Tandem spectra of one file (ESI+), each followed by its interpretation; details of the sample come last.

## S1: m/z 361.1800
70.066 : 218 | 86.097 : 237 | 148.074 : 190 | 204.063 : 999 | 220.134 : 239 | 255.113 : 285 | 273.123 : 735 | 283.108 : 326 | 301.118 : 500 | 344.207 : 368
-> Small ions: 86.097 C5H12N+, 70.066 C4H8N+. Often a marker: 86.097 (leucine or isoleucine immonium), 70.066 (proline immonium); isomers are possible. Formula: undetermined. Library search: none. It comes off at 169 s.

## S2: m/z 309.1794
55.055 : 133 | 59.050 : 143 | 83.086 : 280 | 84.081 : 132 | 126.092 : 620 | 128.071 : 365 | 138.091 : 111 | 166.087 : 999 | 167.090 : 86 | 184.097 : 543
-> Best ion formula, uncertain: C16H25N2O4+. Confidence 0.59. It comes off at 170 s.
Fragment ions: 55.055 = C4H7+ | 59.050 = C3H7O+ | 83.086 = C6H11+ | 84.081 = C5H10N+ | 126.092 = C7H12NO+ (C9H13NO3 lost) | 128.071 = C6H10NO2+ (C10H15NO2 lost) | 138.091 = C8H12NO+ (C8H13NO3 lost) | 166.087 = C9H12NO2+ (C7H13NO2 lost) | 184.097 = C9H14NO3+ (C7H11NO lost)

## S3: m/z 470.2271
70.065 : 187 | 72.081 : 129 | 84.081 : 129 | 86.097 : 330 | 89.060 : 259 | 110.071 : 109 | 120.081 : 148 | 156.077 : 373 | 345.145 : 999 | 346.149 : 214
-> Small ions: 120.081 C8H10N+, 89.060 C4H9O2+, 86.097 C5H12N+, 84.081 C5H10N+, 72.081 C4H10N+, 70.065 C4H8N+. Often a marker: 89.060 (polyethylene glycol unit), 86.097 (leucine or isoleucine immonium), 70.065 (proline immonium); isomers are possible. Formula: undetermined. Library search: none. It comes off at 174 s.

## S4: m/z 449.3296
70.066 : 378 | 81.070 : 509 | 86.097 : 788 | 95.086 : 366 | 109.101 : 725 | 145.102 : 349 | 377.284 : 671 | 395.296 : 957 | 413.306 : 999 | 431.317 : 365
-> Small ions: 145.102 C11H13+, 109.101 C8H13+, 95.086 C7H11+, 86.097 C5H12N+, 81.070 C6H9+, 70.066 C4H8N+. Often a marker: 86.097 (leucine or isoleucine immonium), 70.066 (proline immonium); isomers are possible. Tentative formulas, best first: C26H46N2O2P+, score 0.10. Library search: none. It comes off at 172 s.

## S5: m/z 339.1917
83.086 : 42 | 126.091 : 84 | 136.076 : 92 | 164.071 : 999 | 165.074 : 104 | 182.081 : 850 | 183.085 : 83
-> Best ion formula, uncertain: C20H28NaO3+. Another ion of the same compound would help confirm this. Some main peaks are unassigned, so the spectrum may be mixed. It comes off at 169 s.

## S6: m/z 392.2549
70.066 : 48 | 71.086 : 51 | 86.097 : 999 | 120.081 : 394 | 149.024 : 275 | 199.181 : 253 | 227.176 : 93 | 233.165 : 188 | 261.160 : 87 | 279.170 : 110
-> [M+H]+ of C21H33N3O4; a weak lead is Leu-Leu-Phe, CC(C)CC(N)C(=O)NC(CC(C)C)C(=O)NC(Cc1ccccc1)C(=O)O or something close to it. Class: Polypeptides. Confidence 0.52. It comes off at 169 s.
Fragment ions: 70.066 = C4H8N+ | 71.086 = C5H11+ | 86.097 = C5H12N+ | 120.081 = C8H10N+ | 149.024 = C8H5O3+ | 199.181 = C11H23N2O+ (C10H11NO3 lost) | 227.176 = C12H23N2O2+ (C9H11NO2 lost) | 233.165 = C14H21N2O+ (C7H13NO3 lost) | 261.160 = C15H21N2O2+ (C6H13NO2 lost) | 279.170 = C15H23N2O3+ (C6H11NO lost)
Candidates for C21H33N3O4 [M+H]+, with the chance of each: Leu-Leu-Phe, CC(C)CC(N)C(=O)NC(CC(C)C)C(=O)NC(Cc1ccccc1)C(=O)O (0.23) | Leu-Ile-Phe, CCC(C)C(NC(=O)C(N)CC(C)C)C(=O)NC(Cc1ccccc1)C(=O)O (0.10) | Ile-Leu-Phe, CCC(C)C(N)C(=O)NC(CC(C)C)C(=O)NC(Cc1ccccc1)C(=O)O (0.06) | Ile-Ile-Phe, CCC(C)C(N)C(=O)NC(C(=O)NC(Cc1ccccc1)C(=O)O)C(C)CC (0.06) | something else (0.55)

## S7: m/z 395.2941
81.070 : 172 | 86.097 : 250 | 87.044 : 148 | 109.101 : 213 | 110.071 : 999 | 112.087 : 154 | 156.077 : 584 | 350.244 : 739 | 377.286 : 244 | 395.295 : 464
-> Small ions: 109.101 C8H13+, 87.044 C4H7O2+, 86.097 C5H12N+, 81.070 C6H9+. Often a marker: 86.097 (leucine or isoleucine immonium); isomers are possible. Formula: undetermined. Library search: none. It comes off at 172 s.

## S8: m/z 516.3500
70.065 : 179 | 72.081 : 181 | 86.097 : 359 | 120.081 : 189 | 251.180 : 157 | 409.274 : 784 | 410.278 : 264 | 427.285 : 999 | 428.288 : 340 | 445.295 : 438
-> Best ion formula, uncertain: C27H50NO8+. This scan alone may not settle the call. Confidence 0.65. It comes off at 176 s.
Fragment ions: 251.180 = C19H23+ | 427.285 = C27H39O4+ (H11NO4 lost) | 445.295 = C27H41O5+ (H9NO3 lost)

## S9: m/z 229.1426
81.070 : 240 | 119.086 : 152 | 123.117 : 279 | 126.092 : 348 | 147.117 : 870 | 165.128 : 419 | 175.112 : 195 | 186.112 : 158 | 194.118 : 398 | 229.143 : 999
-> Losses from the precursor: 3 H2O to 175.112, CH2O2 + H2O to 165.128. Small ions: 123.117 C9H15+, 81.070 C6H9+. Formula: undetermined. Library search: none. It comes off at 171 s.

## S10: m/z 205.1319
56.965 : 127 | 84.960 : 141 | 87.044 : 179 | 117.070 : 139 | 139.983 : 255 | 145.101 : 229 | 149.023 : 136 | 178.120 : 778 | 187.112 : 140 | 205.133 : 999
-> Losses from the precursor: HCN to 178.120. Small ions: 145.101 C11H13+, 117.070 C9H9+. Formula: undetermined. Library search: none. It comes off at 175 s.

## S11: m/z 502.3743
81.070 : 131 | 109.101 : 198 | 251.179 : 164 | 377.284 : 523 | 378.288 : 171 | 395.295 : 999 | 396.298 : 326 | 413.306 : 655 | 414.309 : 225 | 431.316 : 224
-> Likely formula C27H48O7 ([M+NH4]+, ion C27H52NO7+). It comes off at 172 s.

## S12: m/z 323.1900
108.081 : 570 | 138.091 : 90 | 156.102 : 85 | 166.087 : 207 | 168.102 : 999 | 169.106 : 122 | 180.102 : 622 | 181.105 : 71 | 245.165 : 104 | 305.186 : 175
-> Small ions: 108.081 C7H10N+. Formula: undetermined. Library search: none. It comes off at 169 s.

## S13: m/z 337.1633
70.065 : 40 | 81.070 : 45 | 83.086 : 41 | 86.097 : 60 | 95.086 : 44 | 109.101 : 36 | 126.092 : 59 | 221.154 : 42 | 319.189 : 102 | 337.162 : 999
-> Small ions: 126.092 C7H12NO+, 109.101 C8H13+, 95.086 C7H11+, 86.097 C5H12N+, 83.086 C6H11+, 81.070 C6H9+, 70.065 C4H8N+. Often a marker: 86.097 (leucine or isoleucine immonium), 70.065 (proline immonium); isomers are possible. Formula: undetermined. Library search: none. It comes off at 178 s.

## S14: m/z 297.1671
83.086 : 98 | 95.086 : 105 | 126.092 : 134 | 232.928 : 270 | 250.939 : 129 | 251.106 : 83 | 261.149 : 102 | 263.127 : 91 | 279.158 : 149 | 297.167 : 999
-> Losses from the precursor: H2O to 279.158. Small ions: 126.092 C7H12NO+, 95.086 C7H11+, 83.086 C6H11+. Formula: undetermined. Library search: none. It comes off at 170 s.

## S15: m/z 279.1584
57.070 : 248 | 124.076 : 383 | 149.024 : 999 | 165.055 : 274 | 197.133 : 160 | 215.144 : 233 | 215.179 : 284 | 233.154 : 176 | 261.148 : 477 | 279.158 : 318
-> Losses from the precursor: H2O to 261.148. Small ions: 57.070 C4H9+. Formula: undetermined. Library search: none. It comes off at 171 s.

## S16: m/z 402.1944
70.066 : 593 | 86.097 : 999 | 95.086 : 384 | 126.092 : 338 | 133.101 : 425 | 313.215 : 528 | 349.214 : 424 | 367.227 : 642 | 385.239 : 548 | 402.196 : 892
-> Small ions: 133.101 C10H13+, 95.086 C7H11+, 86.097 C5H12N+, 70.066 C4H8N+. Often a marker: 86.097 (leucine or isoleucine immonium), 70.066 (proline immonium); isomers are possible. Tentative formulas, best first: C22H29ClN3O2+, score 0.34. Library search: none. It comes off at 177 s.

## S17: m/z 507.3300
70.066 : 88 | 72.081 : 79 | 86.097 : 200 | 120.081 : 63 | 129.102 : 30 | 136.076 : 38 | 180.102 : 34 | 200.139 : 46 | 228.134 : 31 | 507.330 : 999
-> Small ions: 136.076 C8H10NO+, 120.081 C8H10N+, 86.097 C5H12N+, 72.081 C4H10N+, 70.066 C4H8N+. Often a marker: 136.076 (tyrosine immonium), 120.081 (phenylalanine immonium), 86.097 (leucine or isoleucine immonium); isomers are possible. Formula: undetermined. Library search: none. It comes off at 170 s.

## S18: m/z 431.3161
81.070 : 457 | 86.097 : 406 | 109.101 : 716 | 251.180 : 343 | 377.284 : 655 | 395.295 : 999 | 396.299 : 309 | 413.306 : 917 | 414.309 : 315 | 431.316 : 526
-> Losses from the precursor: H2O to 413.306, 2 H2O to 395.295, 3 H2O to 377.284. Small ions: 109.101 C8H13+, 86.097 C5H12N+, 81.070 C6H9+. Often a marker: 86.097 (leucine or isoleucine immonium); isomers are possible. Formula: undetermined. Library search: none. It comes off at 172 s.

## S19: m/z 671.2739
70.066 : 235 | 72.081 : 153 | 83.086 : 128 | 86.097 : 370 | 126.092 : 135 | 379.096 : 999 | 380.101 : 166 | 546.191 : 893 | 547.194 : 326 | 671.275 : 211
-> Small ions: 86.097 C5H12N+, 83.086 C6H11+, 72.081 C4H10N+, 70.066 C4H8N+. Often a marker: 86.097 (leucine or isoleucine immonium), 70.066 (proline immonium); isomers are possible. Formula: undetermined. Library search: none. It comes off at 177 s.

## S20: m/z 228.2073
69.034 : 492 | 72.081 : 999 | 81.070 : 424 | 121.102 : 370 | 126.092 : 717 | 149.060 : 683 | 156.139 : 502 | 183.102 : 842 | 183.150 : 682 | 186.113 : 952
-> Best ion formula, uncertain: C12H26N3O+. This scan alone may not settle the call. Confidence 0.90. It comes off at 174 s.
Fragment ions: 69.034 = C4H5O+ (C8H21N3 lost) | 72.081 = C4H10N+ (C8H16N2O lost) | 81.070 = C6H9+ (C6H17N3O lost) | 121.102 = C9H13+ (C3H13N3O lost) | 126.092 = C7H12NO+ (C5H14N2 lost) | 156.139 = C9H18NO+ (C3H8N2 lost) | 183.150 = C10H19N2O+ (C2H7N lost)

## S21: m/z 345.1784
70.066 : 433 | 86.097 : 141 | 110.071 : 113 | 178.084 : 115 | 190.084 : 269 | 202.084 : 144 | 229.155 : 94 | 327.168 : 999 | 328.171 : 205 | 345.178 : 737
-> Best ion formula, uncertain: C14H25N4O6+. The call may need more than this one scan. Confidence 0.61. It comes off at 171 s.
Fragment ions: 70.066 = C4H8N+ | 86.097 = C5H12N+ | 110.071 = C5H8N3+ | 229.155 = C11H21N2O3+ (C3H4N2O3 lost) | 327.168 = C14H23N4O5+ (H2O lost) | 345.178 = C14H25N4O6+ precursor

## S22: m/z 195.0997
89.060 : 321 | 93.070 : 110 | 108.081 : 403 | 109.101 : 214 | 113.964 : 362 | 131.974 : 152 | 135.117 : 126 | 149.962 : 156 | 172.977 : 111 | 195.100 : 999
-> Best ion formula, uncertain: C9H16NaO3+. The call may need more than this one scan. It comes off at 173 s.

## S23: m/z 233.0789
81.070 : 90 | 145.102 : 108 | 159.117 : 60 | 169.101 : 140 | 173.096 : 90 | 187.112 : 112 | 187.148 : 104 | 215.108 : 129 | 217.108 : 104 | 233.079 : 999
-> Best ion formula, uncertain: C11H14NaO4+. This scan alone may not settle the call. It comes off at 175 s.

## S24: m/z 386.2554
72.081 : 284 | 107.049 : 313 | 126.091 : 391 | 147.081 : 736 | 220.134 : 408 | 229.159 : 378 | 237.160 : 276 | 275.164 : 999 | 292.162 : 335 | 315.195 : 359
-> Best ion formula, uncertain: C20H36NO6+. This scan alone may not settle the call. Confidence 0.83. It comes off at 177 s.
Fragment ions: 107.049 = C7H7O+ | 147.081 = C10H11O+ | 275.164 = C17H23O3+ (C3H13NO3 lost) | 315.195 = C20H27O3+ (H9NO3 lost)

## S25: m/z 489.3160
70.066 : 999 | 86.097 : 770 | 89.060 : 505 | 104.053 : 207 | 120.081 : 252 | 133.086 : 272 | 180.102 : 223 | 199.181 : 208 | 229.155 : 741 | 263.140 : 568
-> Small ions: 133.086 C6H13O3+, 120.081 C8H10N+, 89.060 C4H9O2+, 86.097 C5H12N+, 70.066 C4H8N+. Often a marker: 133.086 (polyethylene glycol unit), 120.081 (phenylalanine immonium), 89.060 (polyethylene glycol unit); isomers are possible. Formula: undetermined. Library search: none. It comes off at 178 s.

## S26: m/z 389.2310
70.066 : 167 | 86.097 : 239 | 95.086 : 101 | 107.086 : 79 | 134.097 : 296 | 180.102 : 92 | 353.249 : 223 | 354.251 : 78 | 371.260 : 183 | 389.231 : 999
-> Small ions: 134.097 C9H12N+, 107.086 C8H11+, 95.086 C7H11+, 86.097 C5H12N+, 70.066 C4H8N+. Often a marker: 86.097 (leucine or isoleucine immonium), 70.066 (proline immonium); isomers are possible. Formula: undetermined. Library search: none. It comes off at 169 s.

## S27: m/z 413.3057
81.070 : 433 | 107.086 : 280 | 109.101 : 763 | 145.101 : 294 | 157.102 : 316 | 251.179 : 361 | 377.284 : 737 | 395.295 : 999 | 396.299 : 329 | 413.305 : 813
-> Losses from the precursor: H2O to 395.295, 2 H2O to 377.284. Small ions: 157.102 C12H13+, 145.101 C11H13+, 109.101 C8H13+, 107.086 C8H11+, 81.070 C6H9+. Formula: undetermined. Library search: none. It comes off at 172 s.

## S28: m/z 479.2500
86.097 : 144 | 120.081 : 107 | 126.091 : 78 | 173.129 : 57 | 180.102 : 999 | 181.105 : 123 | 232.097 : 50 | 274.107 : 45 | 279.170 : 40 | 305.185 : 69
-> Best ion formula, uncertain: C23H35N4O7+. The call may need more than this one scan. Confidence 0.51. It comes off at 175 s.
Fragment ions: 86.097 = C5H12N+ | 120.081 = C8H10N+ | 126.091 = C7H12NO+ | 173.129 = C8H17N2O2+ | 180.102 = C10H14NO2+ | 232.097 = C13H14NO3+ | 274.107 = C15H16NO4+ | 305.185 = C17H25N2O3+ (C6H10N2O4 lost)

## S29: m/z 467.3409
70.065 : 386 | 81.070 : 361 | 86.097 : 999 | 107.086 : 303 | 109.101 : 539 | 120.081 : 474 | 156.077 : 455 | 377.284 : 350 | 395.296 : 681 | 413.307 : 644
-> Small ions: 120.081 C8H10N+, 109.101 C8H13+, 107.086 C8H11+, 86.097 C5H12N+, 81.070 C6H9+, 70.065 C4H8N+. Often a marker: 120.081 (phenylalanine immonium), 86.097 (leucine or isoleucine immonium), 70.065 (proline immonium); isomers are possible. Formula: undetermined. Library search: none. It comes off at 173 s.

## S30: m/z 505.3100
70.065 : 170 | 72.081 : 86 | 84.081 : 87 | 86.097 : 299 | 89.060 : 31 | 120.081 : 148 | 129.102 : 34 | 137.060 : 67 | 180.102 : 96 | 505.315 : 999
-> Small ions: 120.081 C8H10N+, 89.060 C4H9O2+, 86.097 C5H12N+, 84.081 C5H10N+, 72.081 C4H10N+, 70.065 C4H8N+. Often a marker: 120.081 (phenylalanine immonium), 86.097 (leucine or isoleucine immonium), 84.081 (lysine or pipecolate immonium); isomers are possible. Tentative formulas, best first: C24H45N2O9+, score 0.09. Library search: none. It comes off at 179 s.

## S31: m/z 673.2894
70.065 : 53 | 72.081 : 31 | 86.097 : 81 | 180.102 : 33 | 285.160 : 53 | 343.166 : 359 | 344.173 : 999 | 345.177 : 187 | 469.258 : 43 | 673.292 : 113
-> Small ions: 86.097 C5H12N+, 70.065 C4H8N+. Formula: undetermined. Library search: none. It comes off at 171 s.

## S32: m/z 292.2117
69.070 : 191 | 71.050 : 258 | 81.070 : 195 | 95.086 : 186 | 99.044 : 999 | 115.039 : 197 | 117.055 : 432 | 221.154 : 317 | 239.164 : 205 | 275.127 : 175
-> Tentatively the lipid FA 14:1;O3 (C14H26O5, [M+NH4]+). Confidence 0.70. It comes off at 173 s.
Fragment ions: 69.070 = C5H9+ | 71.050 = C4H7O+ | 81.070 = C6H9+ | 95.086 = C7H11+ (C7H19NO5 lost) | 99.044 = C5H7O2+ (C9H23NO3 lost) | 115.039 = C5H7O3+ (C9H23NO2 lost) | 117.055 = C5H9O3+ (C9H21NO2 lost) | 221.154 = C14H21O2+ (H9NO3 lost) | 239.164 = C14H23O3+ (2 H2O + NH3 lost)

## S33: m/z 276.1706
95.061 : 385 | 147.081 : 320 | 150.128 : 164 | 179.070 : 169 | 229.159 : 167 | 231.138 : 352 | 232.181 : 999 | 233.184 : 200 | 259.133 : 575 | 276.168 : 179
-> Losses from the precursor: CO2 to 232.181. Tentative formulas, best first: C15H22N3O2+, score 0.72. If right, neutral C15H21N3O2, [M+H]+. If C15H22N3O2+: fragments: 232.181 C14H22N3+, 150.128 C10H16N+, 147.081 C10H11O+, 95.061 C5H7N2+. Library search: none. It comes off at 175 s.

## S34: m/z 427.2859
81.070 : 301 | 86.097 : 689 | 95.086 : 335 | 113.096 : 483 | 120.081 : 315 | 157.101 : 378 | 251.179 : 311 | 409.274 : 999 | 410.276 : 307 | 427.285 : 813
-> Small ions: 157.101 C12H13+, 120.081 C8H10N+, 113.096 C7H13O+, 95.086 C7H11+, 86.097 C5H12N+, 81.070 C6H9+. Often a marker: 120.081 (phenylalanine immonium), 86.097 (leucine or isoleucine immonium); isomers are possible. Formula: undetermined. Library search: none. It comes off at 176 s.

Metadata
Sample origin: Rattus norvegicus
Acquired on: Q Exactive
Material: feces
Dataset: ONR RatStudy
MassIVE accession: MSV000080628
